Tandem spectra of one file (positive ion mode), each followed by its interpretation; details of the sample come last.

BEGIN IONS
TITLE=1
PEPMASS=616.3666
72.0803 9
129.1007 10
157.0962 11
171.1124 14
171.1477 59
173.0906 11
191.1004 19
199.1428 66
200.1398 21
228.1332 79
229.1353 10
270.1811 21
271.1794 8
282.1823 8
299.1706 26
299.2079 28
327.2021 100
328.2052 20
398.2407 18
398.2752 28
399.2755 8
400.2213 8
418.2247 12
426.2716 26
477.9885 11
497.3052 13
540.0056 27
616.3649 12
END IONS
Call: Low-mass fragments fit 173.0906 C7H13N2O3+, 157.0962 C7H13N2O2+, 72.0803 C4H10N+. Formula: undetermined. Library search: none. Elutes at 2.6 min.

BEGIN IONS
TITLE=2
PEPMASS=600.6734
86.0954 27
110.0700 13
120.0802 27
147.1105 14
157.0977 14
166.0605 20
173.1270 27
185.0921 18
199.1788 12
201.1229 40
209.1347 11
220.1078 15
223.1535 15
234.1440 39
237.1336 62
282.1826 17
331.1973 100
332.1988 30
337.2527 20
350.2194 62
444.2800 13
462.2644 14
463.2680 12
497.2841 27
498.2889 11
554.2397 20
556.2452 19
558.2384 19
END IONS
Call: Low-mass fragments fit 110.0700 C5H8N3+, 86.0954 C5H12N+. Commonly read as 86.0954 (leucine or isoleucine immonium), though other structures fit. Formula: undetermined. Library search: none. Elutes at 4.0 min.

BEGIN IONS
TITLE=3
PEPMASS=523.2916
70.0658 9
86.0962 5 C5H12N+
120.0802 32
121.0821 5
148.0032 25
150.0003 4
166.0860 5 C9H12NO2+
177.1053 3
187.1082 6
201.1238 3
229.1541 7 C11H21N2O3+
233.1626 11 C14H21N2O+
234.1672 4
263.1386 100 C14H19N2O3+
264.1402 11
272.1780 3
323.2350 6 C23H31O+
363.2302 9 C25H31O2+ loss of C4H8N4O3
381.2450 7 C19H33N4O4+ loss of C10H6O
399.2475 8
448.2493 6
449.2533 5
470.2298 12
488.2465 19
489.2481 6
504.2078 4
506.2587 12
523.2977 4
END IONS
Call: Ion formula probably C29H39N4O5+. Elutes at 4.0 min.

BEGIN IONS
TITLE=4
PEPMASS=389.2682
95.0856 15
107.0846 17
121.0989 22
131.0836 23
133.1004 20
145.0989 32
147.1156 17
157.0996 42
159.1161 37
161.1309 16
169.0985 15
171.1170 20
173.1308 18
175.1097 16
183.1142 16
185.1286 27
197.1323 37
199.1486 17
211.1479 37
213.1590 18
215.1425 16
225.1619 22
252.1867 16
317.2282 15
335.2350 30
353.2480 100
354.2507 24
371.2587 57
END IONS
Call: The ion is C24H37O4+. This scan alone may not settle the call. Elutes at 4.2 min.

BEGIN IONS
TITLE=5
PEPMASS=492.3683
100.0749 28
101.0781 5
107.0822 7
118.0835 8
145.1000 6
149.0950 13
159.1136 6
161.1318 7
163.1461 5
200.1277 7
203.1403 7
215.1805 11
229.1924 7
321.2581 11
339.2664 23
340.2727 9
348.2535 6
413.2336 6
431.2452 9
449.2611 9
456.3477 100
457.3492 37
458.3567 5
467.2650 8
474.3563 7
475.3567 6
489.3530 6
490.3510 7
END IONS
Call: Low-mass fragments fit 161.1318 C12H17+, 145.1000 C11H13+. Formula: undetermined. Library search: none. Elutes at 5.6 min.

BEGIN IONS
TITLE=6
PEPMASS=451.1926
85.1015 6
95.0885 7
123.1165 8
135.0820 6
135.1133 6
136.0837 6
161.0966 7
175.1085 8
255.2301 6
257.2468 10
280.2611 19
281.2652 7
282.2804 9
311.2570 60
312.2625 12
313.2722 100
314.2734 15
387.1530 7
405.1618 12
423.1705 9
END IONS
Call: Low-mass fragments fit 123.1165 C9H15+, 85.1015 C6H13+. Formula: undetermined. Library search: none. Elutes at 6.3 min.

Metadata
Sample origin: Mus musculus
Mass spectrometer: impact
This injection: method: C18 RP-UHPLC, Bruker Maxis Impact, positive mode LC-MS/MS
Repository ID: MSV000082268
